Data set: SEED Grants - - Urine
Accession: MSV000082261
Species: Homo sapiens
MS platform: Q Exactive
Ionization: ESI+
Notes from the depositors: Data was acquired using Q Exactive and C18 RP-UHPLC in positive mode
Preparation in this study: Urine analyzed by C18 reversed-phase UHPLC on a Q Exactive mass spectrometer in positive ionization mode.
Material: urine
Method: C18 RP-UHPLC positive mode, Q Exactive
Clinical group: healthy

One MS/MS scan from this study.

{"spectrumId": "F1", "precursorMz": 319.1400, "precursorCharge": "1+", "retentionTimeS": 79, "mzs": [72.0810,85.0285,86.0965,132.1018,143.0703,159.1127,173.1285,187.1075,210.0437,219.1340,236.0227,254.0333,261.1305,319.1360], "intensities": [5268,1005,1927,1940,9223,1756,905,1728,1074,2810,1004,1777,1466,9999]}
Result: Formula candidates: C15H19N4O4+ (score 0.16, explains 76%). Low-mass fragments fit 173.1285 C8H17N2O2+, 143.0703 C7H11O3+, 86.0965 C5H12N+, 85.0285 C4H5O2+, 72.0810 C4H10N+. Often a marker: 86.0965 (leucine or isoleucine immonium); isomers are possible.
